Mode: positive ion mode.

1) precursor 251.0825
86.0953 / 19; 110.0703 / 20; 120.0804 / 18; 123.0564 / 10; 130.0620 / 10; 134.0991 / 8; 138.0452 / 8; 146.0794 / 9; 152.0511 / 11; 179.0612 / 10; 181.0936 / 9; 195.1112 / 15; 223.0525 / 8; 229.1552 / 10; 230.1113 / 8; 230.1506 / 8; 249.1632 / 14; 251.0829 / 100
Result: Likely formula C10H16N2O2S ([M+Na]+, ion C10H16N2NaO2S+). This ion alone may not settle the call. RT = 1.9 min.
Annotated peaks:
86.0953 C5H12N+
120.0804 C8H10N+
123.0564 C6H7N2O+
130.0620 C7H9NNa+
179.0612 C7H12N2NaS+
181.0936 C7H14N2NaO2+
223.0525 C8H12N2NaO2S+
251.0829 C10H16N2NaO2S+ precursor

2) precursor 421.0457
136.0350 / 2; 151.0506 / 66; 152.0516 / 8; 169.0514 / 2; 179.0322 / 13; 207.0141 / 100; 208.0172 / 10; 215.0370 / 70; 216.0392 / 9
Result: Tentative formulas, best first: C16H13N4O8S+ (100% of fragment height). RT = 2.9 min

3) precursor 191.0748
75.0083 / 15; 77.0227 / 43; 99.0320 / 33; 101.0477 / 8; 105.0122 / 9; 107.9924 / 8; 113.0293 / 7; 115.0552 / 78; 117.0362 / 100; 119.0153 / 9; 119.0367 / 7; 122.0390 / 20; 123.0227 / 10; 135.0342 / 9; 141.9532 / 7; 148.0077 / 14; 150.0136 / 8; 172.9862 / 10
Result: Low-mass fragments fit 77.0227 C2H5O3+, 75.0083 C2H3O3+. RT = 3.0 min

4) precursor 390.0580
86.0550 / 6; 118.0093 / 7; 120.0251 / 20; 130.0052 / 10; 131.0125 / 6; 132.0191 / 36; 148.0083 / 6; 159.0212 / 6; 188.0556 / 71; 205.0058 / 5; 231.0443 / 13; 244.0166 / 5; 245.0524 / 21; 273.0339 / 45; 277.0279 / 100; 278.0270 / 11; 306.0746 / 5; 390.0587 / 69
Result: Tentative formulas, best first: C17H16N3O4S2+ (97% of fragment height). RT = 3.1 min

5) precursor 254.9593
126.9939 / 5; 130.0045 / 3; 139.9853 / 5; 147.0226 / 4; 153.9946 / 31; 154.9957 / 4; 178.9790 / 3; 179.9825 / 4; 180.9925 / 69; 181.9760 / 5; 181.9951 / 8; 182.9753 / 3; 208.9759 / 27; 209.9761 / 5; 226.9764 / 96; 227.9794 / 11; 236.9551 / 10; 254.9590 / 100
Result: Likely inorganic or metal-containing ion. RT = 3.1 min

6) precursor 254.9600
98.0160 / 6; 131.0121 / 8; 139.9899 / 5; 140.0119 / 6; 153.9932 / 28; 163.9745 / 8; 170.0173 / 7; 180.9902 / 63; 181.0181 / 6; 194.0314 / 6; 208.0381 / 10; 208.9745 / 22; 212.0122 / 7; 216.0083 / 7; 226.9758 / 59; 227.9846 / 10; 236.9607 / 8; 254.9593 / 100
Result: Likely inorganic or metal-containing ion. A better scan would help confirm this. RT = 3.2 min

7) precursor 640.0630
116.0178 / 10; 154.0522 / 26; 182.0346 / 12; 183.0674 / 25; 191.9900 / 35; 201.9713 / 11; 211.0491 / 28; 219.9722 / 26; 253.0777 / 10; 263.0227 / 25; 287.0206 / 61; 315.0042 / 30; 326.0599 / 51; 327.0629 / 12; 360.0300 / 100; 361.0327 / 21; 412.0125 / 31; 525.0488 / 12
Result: Tentative formulas, best first: C22H26NO17S2+ (100% of fragment height). RT = 3.3 min

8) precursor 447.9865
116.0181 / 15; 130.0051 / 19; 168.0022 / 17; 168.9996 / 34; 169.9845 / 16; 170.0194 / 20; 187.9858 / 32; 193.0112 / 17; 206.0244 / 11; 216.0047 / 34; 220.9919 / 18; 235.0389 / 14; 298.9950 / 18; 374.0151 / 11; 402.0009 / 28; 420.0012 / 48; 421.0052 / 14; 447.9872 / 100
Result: Likely metal adduct ion. RT = 3.3 min

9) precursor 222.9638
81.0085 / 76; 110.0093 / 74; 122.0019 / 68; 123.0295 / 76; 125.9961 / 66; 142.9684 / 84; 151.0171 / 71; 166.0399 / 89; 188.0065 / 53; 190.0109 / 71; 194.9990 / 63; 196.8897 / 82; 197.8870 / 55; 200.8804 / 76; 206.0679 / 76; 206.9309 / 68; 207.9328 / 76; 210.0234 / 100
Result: Likely inorganic or metal-containing ion. A better scan would help confirm this. RT = 3.3 min

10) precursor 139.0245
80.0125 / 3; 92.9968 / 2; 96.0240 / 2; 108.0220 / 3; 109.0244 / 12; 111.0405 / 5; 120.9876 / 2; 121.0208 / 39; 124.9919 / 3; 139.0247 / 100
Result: Ion formula probably C4H3N4O2+. A better scan would help confirm this. RT = 3.4 min

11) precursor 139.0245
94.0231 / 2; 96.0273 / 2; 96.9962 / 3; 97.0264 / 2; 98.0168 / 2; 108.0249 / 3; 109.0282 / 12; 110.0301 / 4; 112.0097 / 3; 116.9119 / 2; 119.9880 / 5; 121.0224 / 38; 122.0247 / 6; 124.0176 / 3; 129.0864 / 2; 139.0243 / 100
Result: Ion formula probably C4H3N4O2+. A better scan would help confirm this. RT = 3.4 min

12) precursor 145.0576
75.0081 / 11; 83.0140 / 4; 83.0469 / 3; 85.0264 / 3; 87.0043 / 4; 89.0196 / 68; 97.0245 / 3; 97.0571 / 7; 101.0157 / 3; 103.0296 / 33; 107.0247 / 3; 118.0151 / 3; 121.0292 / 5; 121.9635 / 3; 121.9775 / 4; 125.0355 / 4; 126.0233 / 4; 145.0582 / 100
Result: Unassigned. RT = 3.5 min

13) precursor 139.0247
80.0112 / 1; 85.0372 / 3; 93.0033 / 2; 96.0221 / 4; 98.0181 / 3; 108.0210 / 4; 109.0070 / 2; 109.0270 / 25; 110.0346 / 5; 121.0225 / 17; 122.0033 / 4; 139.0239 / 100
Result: Ion formula probably C4H3N4O2+. A better scan would help confirm this. RT = 3.5 min

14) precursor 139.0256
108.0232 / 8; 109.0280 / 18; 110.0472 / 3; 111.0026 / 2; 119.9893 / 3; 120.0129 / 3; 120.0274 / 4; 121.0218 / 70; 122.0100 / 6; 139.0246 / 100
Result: Ion formula probably C4H3N4O2+. A better scan would help confirm this. RT = 3.5 min

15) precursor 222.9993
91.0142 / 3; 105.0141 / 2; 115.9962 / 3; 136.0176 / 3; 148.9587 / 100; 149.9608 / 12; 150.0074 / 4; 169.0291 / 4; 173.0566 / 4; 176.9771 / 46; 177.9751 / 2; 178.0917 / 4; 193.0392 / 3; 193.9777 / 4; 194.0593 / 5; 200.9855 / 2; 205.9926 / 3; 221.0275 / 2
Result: Likely inorganic or metal-containing ion. RT = 3.6 min

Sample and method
Source: Escherichia coli
Mass spectrometer: maXis 4G
Preparation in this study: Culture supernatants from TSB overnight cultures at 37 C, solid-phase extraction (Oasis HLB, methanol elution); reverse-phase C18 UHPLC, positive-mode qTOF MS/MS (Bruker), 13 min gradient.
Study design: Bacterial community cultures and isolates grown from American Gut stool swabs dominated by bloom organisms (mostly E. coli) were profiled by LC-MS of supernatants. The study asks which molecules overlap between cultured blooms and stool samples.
Medium: tryptic soy broth
Material: culture supernatant
Extract: solid-phase extraction, methanol eluate
Project: AMG Bloom Attack
